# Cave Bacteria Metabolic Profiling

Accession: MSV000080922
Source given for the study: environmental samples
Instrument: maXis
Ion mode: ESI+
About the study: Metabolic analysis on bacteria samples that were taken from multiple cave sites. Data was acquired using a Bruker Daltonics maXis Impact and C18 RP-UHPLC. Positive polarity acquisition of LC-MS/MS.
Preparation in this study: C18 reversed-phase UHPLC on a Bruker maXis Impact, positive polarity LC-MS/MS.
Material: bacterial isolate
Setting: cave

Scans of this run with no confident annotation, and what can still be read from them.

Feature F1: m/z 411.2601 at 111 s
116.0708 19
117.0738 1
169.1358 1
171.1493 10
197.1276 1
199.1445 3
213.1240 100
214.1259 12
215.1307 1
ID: Likely CC(C)C(N)C(=O)NC(C(=O)N1CCCC1C(=O)N1CCCC1C(=O)O)C(C)C or a close isomer (C20H34N4O5, [M+H]+). Class: Polypeptides.
Ranked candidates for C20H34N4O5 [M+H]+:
- CC(C)C(N)C(=O)NC(C(=O)N1CCCC1C(=O)N1CCCC1C(=O)O)C(C)C: 78%
- other: 22%
Peaks:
- 213.1240 C10H17N2O3+
- 171.1493 C9H19N2O+
- 116.0708 C5H10NO2+

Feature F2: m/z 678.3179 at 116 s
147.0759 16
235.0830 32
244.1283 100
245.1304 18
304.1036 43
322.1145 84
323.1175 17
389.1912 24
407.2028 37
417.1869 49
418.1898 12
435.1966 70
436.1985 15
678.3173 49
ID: Best ion formula, uncertain: C29H44N9O10+.
Peaks:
- 147.0759 C5H11N2O3+

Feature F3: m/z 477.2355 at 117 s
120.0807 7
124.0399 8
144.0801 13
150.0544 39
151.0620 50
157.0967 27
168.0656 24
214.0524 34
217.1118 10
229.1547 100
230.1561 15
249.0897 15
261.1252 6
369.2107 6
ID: Likely formula C20H36N4O7S ([M+H]+, ion C20H37N4O7S+).
Peaks:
- 369.2107 C17H29N4O5+
- 229.1547 C11H21N2O3+
- 217.1118 C8H17N4OS+
- 168.0656 C8H10NO3+
- 157.0967 C7H13N2O2+
- 150.0544 C8H8NO2+
- 144.0801 C10H10N+
- 124.0399 C6H6NO2+
- 120.0807 C8H10N+

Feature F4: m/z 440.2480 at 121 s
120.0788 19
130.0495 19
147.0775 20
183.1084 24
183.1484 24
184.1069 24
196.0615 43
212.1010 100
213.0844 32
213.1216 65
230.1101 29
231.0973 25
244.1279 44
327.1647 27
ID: Likely formula C20H33N5O6 ([M+H]+, ion C20H34N5O6+). A better scan would help confirm this.
Ranked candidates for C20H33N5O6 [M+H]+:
- CCC(C)C(N)C(=O)N1CCCC1C(=O)NC(CC(N)=O)C(=O)N1CCCC1C(=O)O (in silico): 6%
- CC(C)CC(N)C(=O)N1CCCC1C(=O)NC(CC(N)=O)C(=O)N1CCCC1C(=O)O (in silico): 5%
- other: 89%
Peaks:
- 327.1647 C14H23N4O5+
- 231.0973 C9H15N2O5+
- 213.0844 C4H13N4O6+
- 184.1069 C8H14N3O2+
- 183.1484 C10H19N2O+
- 183.1084 C4H15N4O4+
- 147.0775 C5H11N2O3+
- 130.0495 C5H8NO3+

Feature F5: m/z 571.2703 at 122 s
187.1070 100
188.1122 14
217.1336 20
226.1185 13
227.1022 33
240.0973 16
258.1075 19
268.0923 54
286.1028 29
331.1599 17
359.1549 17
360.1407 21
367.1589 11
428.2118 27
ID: Best ion formula, uncertain: C24H39N6O10+. Another ion of the same compound would help confirm this.
Peaks:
- 428.2118 C18H30N5O7+
- 268.0923 C11H14N3O5+
- 240.0973 C10H14N3O4+
- 226.1185 C10H16N3O3+
- 217.1336 C13H17N2O+
- 187.1070 C8H15N2O3+

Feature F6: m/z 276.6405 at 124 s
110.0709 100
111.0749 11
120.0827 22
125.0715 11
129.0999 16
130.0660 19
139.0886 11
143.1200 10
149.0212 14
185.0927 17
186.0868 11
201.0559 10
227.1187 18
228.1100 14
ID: Not annotated.

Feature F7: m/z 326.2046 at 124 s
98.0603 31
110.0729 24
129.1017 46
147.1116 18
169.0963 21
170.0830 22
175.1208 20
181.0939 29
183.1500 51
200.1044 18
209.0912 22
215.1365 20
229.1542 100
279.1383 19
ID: Likely formula C16H27N3O4 ([M+H]+, ion C16H28N3O4+). A better scan would help confirm this.
Ranked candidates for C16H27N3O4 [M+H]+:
- Pro-Pro-Ile, CCC(C)C(NC(=O)C1CCCN1C(=O)C1CCCN1)C(=O)O: 7%
- Pro-Ile-Pro, CCC(C)C(NC(=O)C1CCCN1)C(=O)N1CCCC1C(=O)O: 3%
- other: 90%
Peaks:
- 229.1542 C11H21N2O3+ loss of C5H7NO
- 209.0912 C10H13N2O3+
- 183.1500 C10H19N2O+
- 170.0830 C8H12NO3+
- 169.0963 C8H13N2O2+
- 147.1116 C6H15N2O2+
- 129.1017 C6H13N2O+
- 98.0603 C5H8NO+

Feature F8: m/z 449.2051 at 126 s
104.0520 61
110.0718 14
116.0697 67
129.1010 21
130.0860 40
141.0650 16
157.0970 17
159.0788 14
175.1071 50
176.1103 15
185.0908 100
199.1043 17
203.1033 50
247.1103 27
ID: [M+H]+ of C18H32N4O7S; a weak lead is CSCCC(NC(=O)C(NC(=O)C(N)C(C)O)C(C)O)C(=O)N1CCCC1C(=O)O or something close to it. Class: Carboxylic acids and derivatives.
Ranked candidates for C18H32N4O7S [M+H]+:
- CSCCC(NC(=O)C(NC(=O)C(N)C(C)O)C(C)O)C(=O)N1CCCC1C(=O)O: 54%
- other: 46%
Peaks:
- 247.1103 C10H19N2O3S+
- 203.1033 C8H15N2O4+
- 199.1043 C4H15N4O5+
- 185.0908 C8H13N2O3+
- 175.1071 C7H15N2O3+
- 157.0970 C7H13N2O2+
- 141.0650 C6H9N2O2+
- 130.0860 C6H12NO2+
- 129.1010 C6H13N2O+
- 116.0697 C5H10NO2+
- 110.0718 C5H8N3+
- 104.0520 C4H10NS+

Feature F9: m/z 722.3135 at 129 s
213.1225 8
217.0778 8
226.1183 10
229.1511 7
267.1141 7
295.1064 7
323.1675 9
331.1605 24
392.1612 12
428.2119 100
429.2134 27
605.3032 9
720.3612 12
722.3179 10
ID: Likely formula C32H47N7O10S ([M+H]+, ion C32H48N7O10S+).
Ranked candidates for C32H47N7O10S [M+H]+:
- CS(=O)CCC(N)C(=O)NC(Cc1ccccc1)C(=O)N1CCCC1C(=O)N1CCCC1C(=O)NC(CCC(N)=O)C(=O)NC(CO)C(=O)O (in silico): 20%
- other: 80%
Peaks:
- 722.3179 C32H48N7O10S+ precursor
- 226.1183 C10H16N3O3+
- 213.1225 C10H17N2O3+

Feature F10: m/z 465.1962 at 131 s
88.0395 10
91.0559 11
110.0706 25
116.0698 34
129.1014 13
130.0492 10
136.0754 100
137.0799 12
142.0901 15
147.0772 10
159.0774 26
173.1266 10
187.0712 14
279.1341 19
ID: Likely formula C21H28N4O8 ([M+H]+, ion C21H29N4O8+). A better scan would help confirm this.
Peaks:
- 279.1341 C14H19N2O4+
- 187.0712 C7H11N2O4+
- 173.1266 C8H17N2O2+
- 159.0774 C6H11N2O3+
- 147.0772 C5H11N2O3+
- 136.0754 C8H10NO+
- 130.0492 C5H8NO3+
- 129.1014 C6H13N2O+
- 116.0698 C5H10NO2+
- 110.0706 C5H8N3+
- 91.0559 C7H7+
- 88.0395 C3H6NO2+

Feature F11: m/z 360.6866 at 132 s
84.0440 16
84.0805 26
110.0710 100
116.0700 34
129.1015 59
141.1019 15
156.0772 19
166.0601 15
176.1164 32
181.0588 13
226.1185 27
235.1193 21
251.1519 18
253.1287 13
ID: Fragments with one fitting formula: 116.0700 C5H10NO2+, 84.0805 C5H10N+. Commonly read as 84.0805 (lysine or pipecolate immonium), though other structures fit.

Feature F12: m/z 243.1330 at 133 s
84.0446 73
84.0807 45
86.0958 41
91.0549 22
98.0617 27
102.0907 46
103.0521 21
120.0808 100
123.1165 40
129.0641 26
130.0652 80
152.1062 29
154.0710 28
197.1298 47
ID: Best ion formula, uncertain: C11H19N2O4+.
Peaks:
- 197.1298 C10H17N2O2+ loss of CH2O2
- 152.1062 C9H14NO+ loss of C2H5NO3
- 130.0652 C9H8N+
- 129.0641 C5H9N2O2+
- 123.1165 C9H15+
- 120.0808 C8H10N+
- 103.0521 C3H7N2O2+
- 102.0907 C5H12NO+
- 98.0617 C5H8NO+
- 91.0549 C7H7+
- 86.0958 C5H12N+
- 84.0807 C5H10N+
- 84.0446 C4H6NO+

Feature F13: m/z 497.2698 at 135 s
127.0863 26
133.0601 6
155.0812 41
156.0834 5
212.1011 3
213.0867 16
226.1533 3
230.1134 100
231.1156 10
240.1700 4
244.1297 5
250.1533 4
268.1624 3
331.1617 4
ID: [M+H]+ of C22H36N6O7; a weak lead is CCC(C)C(NC(=O)C1CCCN1C(=O)CN)C(=O)N1CCCC1C(=O)NC(CC(N)=O)C(=O)O or something close to it. Class: Polypeptides.
Ranked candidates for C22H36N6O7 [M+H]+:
- CCC(C)C(NC(=O)C1CCCN1C(=O)CN)C(=O)N1CCCC1C(=O)NC(CC(N)=O)C(=O)O: 30%
- CC(C)CC(NC(=O)C1CCCN1C(=O)CN)C(=O)N1CCCC1C(=O)NC(CC(N)=O)C(=O)O (in silico): 10%
- other: 60%
Peaks:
- 244.1297 C10H18N3O4+
- 240.1700 C12H22N3O2+
- 230.1134 C9H16N3O4+
- 155.0812 C7H11N2O2+
- 133.0601 C4H9N2O3+
- 127.0863 C6H11N2O+

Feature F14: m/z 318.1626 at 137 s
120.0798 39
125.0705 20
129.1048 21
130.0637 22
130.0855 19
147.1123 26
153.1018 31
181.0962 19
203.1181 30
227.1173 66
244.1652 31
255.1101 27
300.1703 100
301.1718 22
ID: Not annotated.

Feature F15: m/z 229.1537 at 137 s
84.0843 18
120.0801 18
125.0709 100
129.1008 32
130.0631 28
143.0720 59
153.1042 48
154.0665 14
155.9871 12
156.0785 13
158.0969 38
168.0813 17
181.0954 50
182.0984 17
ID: Best ion formula, uncertain: C11H21N2O3+. A better scan would help confirm this.
Peaks:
- 181.0954 C9H13N2O2+ loss of C2H8O
- 158.0969 C11H12N+ loss of H9NO3
- 153.1042 C8H13N2O+ loss of C3H8O2
- 143.0720 C7H11O3+ loss of C4H10N2
- 129.1008 C6H13N2O+
- 125.0709 C6H9N2O+
- 120.0801 C8H10N+

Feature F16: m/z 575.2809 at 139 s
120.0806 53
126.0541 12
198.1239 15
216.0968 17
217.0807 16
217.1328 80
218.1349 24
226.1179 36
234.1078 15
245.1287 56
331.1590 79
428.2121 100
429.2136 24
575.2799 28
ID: Likely NC(=O)CCC(NC(=O)C1CCCN1C(=O)C1CCCN1C(=O)C(N)Cc1ccccc1)C(=O)NC(CO)C(=O)O or a close isomer (C27H38N6O8, [M+H]+). Class: Polypeptides.
Ranked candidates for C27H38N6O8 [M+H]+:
- NC(=O)CCC(NC(=O)C1CCCN1C(=O)C1CCCN1C(=O)C(N)Cc1ccccc1)C(=O)NC(CO)C(=O)O: 76%
- other: 24%
Peaks:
- 575.2799 C27H39N6O8+ precursor
- 245.1287 C14H17N2O2+
- 234.1078 C8H16N3O5+
- 226.1179 C10H16N3O3+
- 217.1328 C13H17N2O+
- 216.0968 C8H14N3O4+
- 198.1239 C9H16N3O2+
- 126.0541 C6H8NO2+
- 120.0806 C8H10N+

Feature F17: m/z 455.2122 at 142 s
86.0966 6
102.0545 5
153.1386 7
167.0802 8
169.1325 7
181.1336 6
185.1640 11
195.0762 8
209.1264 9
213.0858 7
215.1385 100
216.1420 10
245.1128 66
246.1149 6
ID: Likely formula C20H30N4O8 ([M+H]+, ion C20H31N4O8+).
Ranked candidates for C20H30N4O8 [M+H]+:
- CC(C)C(NC(=O)C1CCCN1C(=O)C(CCC(=O)O)NC(=O)C1CCC(=O)N1)C(=O)O (in silico): 16%
- other: 84%
Peaks:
- 245.1128 C10H17N2O5+
- 215.1385 C10H19N2O3+
- 213.0858 C9H13N2O4+
- 195.0762 C9H11N2O3+
- 185.1640 C10H21N2O+
- 181.1336 C10H17N2O+
- 169.1325 C9H17N2O+
- 167.0802 C8H11N2O2+
- 153.1386 C9H17N2+
- 102.0545 C4H8NO2+
- 86.0966 C5H12N+

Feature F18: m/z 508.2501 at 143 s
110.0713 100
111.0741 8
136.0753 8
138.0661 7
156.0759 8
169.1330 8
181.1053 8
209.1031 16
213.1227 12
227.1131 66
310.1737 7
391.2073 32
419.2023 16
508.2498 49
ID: Likely formula C22H33N7O7 ([M+H]+, ion C22H34N7O7+). Class: Polypeptides.
Ranked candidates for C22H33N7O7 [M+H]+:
- CCC(C)C(NC(=O)CNC(=O)C1CCC(=O)N1)C(=O)NC(Cc1cnc[nH]1)C(=O)NC(C)C(=O)O (in silico): 21%
- other: 79%
Peaks:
- 508.2498 C22H34N7O7+ precursor
- 419.2023 C19H27N6O5+ loss of C3H7NO2
- 391.2073 C18H27N6O4+
- 213.1227 C10H17N2O3+
- 169.1330 C9H17N2O+
- 156.0759 C6H10N3O2+
- 138.0661 C6H8N3O+
- 136.0753 C8H10NO+
- 110.0713 C5H8N3+

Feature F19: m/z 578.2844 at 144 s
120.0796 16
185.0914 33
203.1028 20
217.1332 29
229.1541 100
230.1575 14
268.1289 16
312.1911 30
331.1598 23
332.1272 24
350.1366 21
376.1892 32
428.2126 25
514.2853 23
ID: Likely formula C24H43N5O9S ([M+H]+, ion C24H44N5O9S+).
Peaks:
- 268.1289 C12H18N3O4+
- 229.1541 C11H21N2O3+
- 217.1332 C13H17N2O+
- 203.1028 C8H15N2O4+
- 185.0914 C8H13N2O3+
- 120.0796 C8H10N+

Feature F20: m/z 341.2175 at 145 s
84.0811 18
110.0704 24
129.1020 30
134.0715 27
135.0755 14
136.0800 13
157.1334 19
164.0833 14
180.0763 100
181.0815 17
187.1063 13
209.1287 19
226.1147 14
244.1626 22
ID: Best ion formula, uncertain: C16H29N4O4+. A better scan would help confirm this.
Peaks:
- 209.1287 C11H17N2O2+
- 187.1063 C8H15N2O3+
- 180.0763 C8H10N3O2+
- 157.1334 C8H17N2O+
- 135.0755 C4H11N2O3+
- 134.0715 C7H8N3+
- 129.1020 C6H13N2O+
- 110.0704 C5H8N3+
- 84.0811 C5H10N+

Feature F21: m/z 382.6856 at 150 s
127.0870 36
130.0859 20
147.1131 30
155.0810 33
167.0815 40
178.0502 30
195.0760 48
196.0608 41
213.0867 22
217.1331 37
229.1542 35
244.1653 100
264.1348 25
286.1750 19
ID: Unassigned.

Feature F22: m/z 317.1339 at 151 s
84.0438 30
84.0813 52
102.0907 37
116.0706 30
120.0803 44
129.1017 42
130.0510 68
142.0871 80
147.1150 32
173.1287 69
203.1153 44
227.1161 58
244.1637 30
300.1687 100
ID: Best ion formula, uncertain: C13H21N2O7+. The call may need more than this one scan.
Peaks:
- 173.1287 C8H17N2O2+
- 147.1150 C11H15+
- 142.0871 C7H12NO2+
- 130.0510 C5H8NO3+
- 129.1017 C6H13N2O+
- 120.0803 C8H10N+
- 116.0706 C5H10NO2+
- 102.0907 C5H12NO+
- 84.0813 C5H10N+
- 84.0438 C4H6NO+

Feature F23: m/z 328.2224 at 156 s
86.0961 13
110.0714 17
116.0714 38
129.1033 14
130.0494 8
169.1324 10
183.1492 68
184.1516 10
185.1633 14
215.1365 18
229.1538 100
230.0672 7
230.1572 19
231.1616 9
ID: [M+H]+ of C16H29N3O4; a weak lead is Diprotin B, CC(C)CC(NC(=O)C1CCCN1C(=O)C(N)C(C)C)C(=O)O or something close to it.
Ranked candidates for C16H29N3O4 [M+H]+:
- Diprotin B, CC(C)CC(NC(=O)C1CCCN1C(=O)C(N)C(C)C)C(=O)O: 26%
- CCC(C)C(NC(=O)C1CCCN1C(=O)C(N)C(C)C)C(=O)O: 14%
- other: 60%
Peaks:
- 229.1538 C11H21N2O3+ loss of C5H9NO
- 185.1633 C10H21N2O+
- 183.1492 C10H19N2O+
- 169.1324 C9H17N2O+
- 130.0494 C5H8NO3+
- 129.1033 C6H13N2O+
- 116.0714 C5H10NO2+
- 110.0714 C5H8N3+
- 86.0961 C5H12N+

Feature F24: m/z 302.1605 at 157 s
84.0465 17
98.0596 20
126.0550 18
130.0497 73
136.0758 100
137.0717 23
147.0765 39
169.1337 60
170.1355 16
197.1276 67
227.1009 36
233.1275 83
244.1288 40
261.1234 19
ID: Unassigned.

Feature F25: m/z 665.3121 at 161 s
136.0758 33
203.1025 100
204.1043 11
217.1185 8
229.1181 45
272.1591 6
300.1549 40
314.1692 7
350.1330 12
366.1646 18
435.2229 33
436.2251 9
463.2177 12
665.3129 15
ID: Likely formula C30H44N6O11 ([M+H]+, ion C30H45N6O11+).
Peaks:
- 665.3129 C30H45N6O11+ precursor
- 136.0758 C8H10NO+

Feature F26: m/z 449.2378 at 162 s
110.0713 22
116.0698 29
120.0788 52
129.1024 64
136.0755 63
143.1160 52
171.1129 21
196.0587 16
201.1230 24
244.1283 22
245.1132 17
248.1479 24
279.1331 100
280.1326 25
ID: Likely formula C22H32N4O6 ([M+H]+, ion C22H33N4O6+). Class: Polypeptides. A better scan would help confirm this.
Ranked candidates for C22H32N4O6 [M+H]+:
- CCC(C)C(NC(=O)CN)C(=O)N1CCCC1C(=O)NC(Cc1ccc(O)cc1)C(=O)O (in silico): 15%
- CC(N)C(=O)NC(C(=O)N1CCCC1C(=O)NC(Cc1ccc(O)cc1)C(=O)O)C(C)C (in silico): 3%
- other: 82%
Peaks:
- 280.1326 C13H18N3O4+
- 248.1479 C11H22NO5+
- 245.1132 C10H17N2O5+
- 244.1283 C10H18N3O4+
- 201.1230 C9H17N2O3+
- 171.1129 C8H15N2O2+
- 136.0755 C8H10NO+
- 129.1024 C6H13N2O+
- 116.0698 C5H10NO2+
- 110.0713 C5H8N3+

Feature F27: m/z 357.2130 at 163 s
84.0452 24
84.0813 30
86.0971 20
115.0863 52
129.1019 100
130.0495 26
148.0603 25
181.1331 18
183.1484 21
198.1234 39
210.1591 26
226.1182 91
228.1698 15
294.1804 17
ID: Likely formula C16H28N4O5 ([M+H]+, ion C16H29N4O5+).
Ranked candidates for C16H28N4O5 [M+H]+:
- Pro-Gln-Ile, CCC(C)C(NC(=O)C(CCC(N)=O)NC(=O)C1CCCN1)C(=O)O: 16%
- other: 84%
Peaks:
- 294.1804 C15H24N3O3+ loss of CH5NO2
- 228.1698 C11H22N3O2+
- 226.1182 C10H16N3O3+
- 210.1591 C11H20N3O+
- 198.1234 C9H16N3O2+
- 183.1484 C10H19N2O+
- 181.1331 C10H17N2O+
- 148.0603 C5H10NO4+
- 130.0495 C5H8NO3+
- 129.1019 C6H13N2O+
- 115.0863 C5H11N2O+
- 86.0971 C5H12N+
- 84.0813 C5H10N+
- 84.0452 C4H6NO+

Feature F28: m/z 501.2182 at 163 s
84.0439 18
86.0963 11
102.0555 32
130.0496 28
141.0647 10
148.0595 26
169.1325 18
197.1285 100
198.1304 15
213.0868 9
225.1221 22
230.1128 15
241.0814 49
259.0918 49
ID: Likely formula C21H32N4O10 ([M+H]+, ion C21H33N4O10+). Class: Polypeptides.
Ranked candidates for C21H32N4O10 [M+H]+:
- CC(C)CC(NC(=O)C1CCC(=O)N1)C(=O)NC(CCC(=O)O)C(=O)NC(CCC(=O)O)C(=O)O (in silico): 8%
- CCC(C)C(NC(=O)C1CCC(=O)N1)C(=O)NC(CCC(=O)O)C(=O)NC(CCC(=O)O)C(=O)O (in silico): 7%
- other: 85%
Peaks:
- 259.0918 C10H15N2O6+
- 241.0814 C10H13N2O5+
- 230.1128 C9H16N3O4+
- 213.0868 C9H13N2O4+
- 197.1285 C10H17N2O2+
- 169.1325 C9H17N2O+
- 148.0595 C5H10NO4+
- 141.0647 C6H9N2O2+
- 130.0496 C5H8NO3+
- 102.0555 C4H8NO2+
- 86.0963 C5H12N+
- 84.0439 C4H6NO+

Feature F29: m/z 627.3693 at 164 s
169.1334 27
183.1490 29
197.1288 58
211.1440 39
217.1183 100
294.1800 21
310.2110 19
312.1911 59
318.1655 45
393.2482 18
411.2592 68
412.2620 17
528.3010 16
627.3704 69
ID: [M+H]+ of C29H50N6O9; a weak lead is CCC(C)C(NC(=O)C1CCCN1C(=O)C(N)C(C)C)C(=O)NC(C(=O)N1CCCC1C(=O)NC(C(=O)O)C(C)O)C(C)O or something close to it. Class: Polypeptides.
Ranked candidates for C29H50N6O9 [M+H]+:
- CCC(C)C(NC(=O)C1CCCN1C(=O)C(N)C(C)C)C(=O)NC(C(=O)N1CCCC1C(=O)NC(C(=O)O)C(C)O)C(C)O: 38%
- CC(C)CC(NC(=O)C1CCCN1C(=O)C(N)C(C)C)C(=O)NC(C(=O)N1CCCC1C(=O)NC(C(=O)O)C(C)O)C(C)O (in silico): 4%
- other: 58%
Peaks:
- 627.3704 C29H51N6O9+ precursor
- 528.3010 C24H42N5O8+ loss of C5H9NO
- 211.1440 C11H19N2O2+
- 197.1288 C10H17N2O2+
- 183.1490 C10H19N2O+
- 169.1334 C9H17N2O+
